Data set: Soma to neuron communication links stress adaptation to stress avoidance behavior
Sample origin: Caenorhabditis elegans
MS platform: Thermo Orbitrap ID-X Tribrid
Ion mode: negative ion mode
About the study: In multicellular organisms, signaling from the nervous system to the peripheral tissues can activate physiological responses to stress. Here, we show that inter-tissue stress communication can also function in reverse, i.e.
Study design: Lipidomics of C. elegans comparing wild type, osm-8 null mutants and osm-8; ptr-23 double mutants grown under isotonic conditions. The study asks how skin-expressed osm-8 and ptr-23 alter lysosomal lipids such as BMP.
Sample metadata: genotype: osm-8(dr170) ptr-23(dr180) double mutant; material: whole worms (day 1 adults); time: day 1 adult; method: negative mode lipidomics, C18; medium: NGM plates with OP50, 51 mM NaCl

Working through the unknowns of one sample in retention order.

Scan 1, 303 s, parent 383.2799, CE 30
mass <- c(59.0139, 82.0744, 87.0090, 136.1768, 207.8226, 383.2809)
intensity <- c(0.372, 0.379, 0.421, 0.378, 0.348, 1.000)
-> Ion formula probably C22H39O5-. The spectrum may be mixed.

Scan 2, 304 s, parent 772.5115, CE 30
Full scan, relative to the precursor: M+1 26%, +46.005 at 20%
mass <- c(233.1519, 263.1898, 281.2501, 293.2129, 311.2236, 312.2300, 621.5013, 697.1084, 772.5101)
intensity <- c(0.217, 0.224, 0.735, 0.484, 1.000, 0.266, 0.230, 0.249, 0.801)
ion <- c(NA, "C16H25NO2-•", NA, "C18H29O3-", "C18H31O4-", "C14H35NO4P-", "C38H70O4P-", NA, "C41H75NO10P- precursor")
-> A weak lead: PE 36:3;O2, C41H76NO10P, [M-H]-.

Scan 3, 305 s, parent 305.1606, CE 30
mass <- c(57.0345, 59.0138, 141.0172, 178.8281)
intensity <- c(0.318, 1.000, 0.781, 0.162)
ion <- c("C3H5O-", "C2H3O2-", NA, NA)
-> Ion formula probably C14H25O7-. A better scan would help confirm this. The spectrum may be mixed.

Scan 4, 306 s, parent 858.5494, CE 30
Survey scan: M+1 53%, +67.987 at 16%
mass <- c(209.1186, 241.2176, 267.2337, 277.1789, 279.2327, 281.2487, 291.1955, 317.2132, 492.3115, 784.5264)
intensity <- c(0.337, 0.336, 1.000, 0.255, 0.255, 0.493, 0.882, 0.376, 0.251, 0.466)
ion <- c("C12H17O3-", "C15H29O2-", "C17H31O2-", NA, "C18H31O2-", "C18H33O2-", NA, "C20H29O3-", NA, "C43H77O10P-•")
-> Ion formula probably C45H81NO12P-. A better scan would help confirm this.

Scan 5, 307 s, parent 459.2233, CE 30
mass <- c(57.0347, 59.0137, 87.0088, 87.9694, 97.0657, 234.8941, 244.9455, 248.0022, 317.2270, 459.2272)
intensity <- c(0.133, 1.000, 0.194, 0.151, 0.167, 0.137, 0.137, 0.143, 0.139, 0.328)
ion <- c("C3H5O-", "C2H3O2-", "C3H3O3-", NA, "C6H9O-", NA, NA, NA, NA, "C22H35O10- precursor")
-> Ion formula probably C22H35O10-. A better scan would help confirm this. The spectrum may be mixed.

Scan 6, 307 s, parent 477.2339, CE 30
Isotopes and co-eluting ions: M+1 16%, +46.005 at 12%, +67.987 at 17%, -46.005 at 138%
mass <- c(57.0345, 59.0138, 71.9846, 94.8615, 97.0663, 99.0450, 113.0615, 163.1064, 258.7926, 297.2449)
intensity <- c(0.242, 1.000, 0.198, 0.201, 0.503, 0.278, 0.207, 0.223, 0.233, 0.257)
ion <- c("C3H5O-", "C2H3O2-", NA, NA, "C6H9O-", "C5H7O2-", "C6H9O2-", NA, NA, NA)
-> Ion formula probably C22H37O11-.

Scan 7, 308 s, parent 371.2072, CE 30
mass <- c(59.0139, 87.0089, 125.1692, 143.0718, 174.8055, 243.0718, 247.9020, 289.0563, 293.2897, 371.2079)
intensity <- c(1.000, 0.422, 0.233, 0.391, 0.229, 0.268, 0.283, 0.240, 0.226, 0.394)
ion <- c("C2H3O2-", "C3H3O3-", NA, "C7H11O3-", NA, NA, NA, NA, NA, "C19H31O7- precursor")
-> Ion formula probably C19H31O7-. The spectrum may be mixed.

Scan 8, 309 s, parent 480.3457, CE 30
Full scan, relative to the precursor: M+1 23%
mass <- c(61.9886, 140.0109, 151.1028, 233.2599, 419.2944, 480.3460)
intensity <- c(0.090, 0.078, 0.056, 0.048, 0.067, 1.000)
ion <- c(NA, "C2H7NO4P-", NA, NA, "C22H44O5P- (C2H7NO lost)", "C24H51NO6P- precursor")
-> Ion formula probably C24H51NO6P-. A better scan would help confirm this.

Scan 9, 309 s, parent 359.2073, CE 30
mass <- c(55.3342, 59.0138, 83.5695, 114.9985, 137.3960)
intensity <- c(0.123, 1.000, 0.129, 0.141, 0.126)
ion <- c(NA, "C2H3O2-", NA, NA, NA)
-> Ion formula C18H31O7-; adduct and structure open. A better scan would help confirm this. The spectrum may be mixed.

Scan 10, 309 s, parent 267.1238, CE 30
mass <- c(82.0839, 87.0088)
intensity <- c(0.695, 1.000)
ion <- c(NA, "C3H3O3-")
-> Ion formula probably C14H19O5-. The spectrum may be mixed.

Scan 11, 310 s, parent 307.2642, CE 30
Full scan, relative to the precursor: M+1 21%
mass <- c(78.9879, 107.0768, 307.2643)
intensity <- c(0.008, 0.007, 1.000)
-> Ion formula probably C20H35O2-. This ion alone may not settle the call.

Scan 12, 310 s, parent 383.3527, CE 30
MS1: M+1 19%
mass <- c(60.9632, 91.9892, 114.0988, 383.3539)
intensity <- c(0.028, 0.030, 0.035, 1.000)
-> Ion formula probably C24H47O3-. A better scan would help confirm this.

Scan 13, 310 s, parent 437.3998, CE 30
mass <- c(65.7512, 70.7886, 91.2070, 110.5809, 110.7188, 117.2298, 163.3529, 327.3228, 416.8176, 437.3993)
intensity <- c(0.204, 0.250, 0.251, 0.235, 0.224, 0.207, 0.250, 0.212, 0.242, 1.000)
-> Ion formula probably C28H53O3-. This ion alone may not settle the call. Much of the strong signal is not assigned to this ion. The spectrum may be mixed.

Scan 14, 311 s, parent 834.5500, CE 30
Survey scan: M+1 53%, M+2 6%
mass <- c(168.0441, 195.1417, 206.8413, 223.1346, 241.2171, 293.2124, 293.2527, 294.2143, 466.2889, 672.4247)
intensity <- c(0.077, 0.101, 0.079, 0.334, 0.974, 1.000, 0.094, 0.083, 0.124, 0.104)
ion <- c("C4H11NO4P-", NA, NA, "C13H19O3-", "C15H29O2-", "C18H29O3-", NA, NA, NA, "C35H63NO9P-")
-> Ion formula probably C43H81NO12P-. Class: Glycerophospholipids.

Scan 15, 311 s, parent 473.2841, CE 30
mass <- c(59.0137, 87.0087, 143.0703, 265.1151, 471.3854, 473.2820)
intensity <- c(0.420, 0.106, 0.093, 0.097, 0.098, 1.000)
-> Not annotated. The spectrum may be mixed.
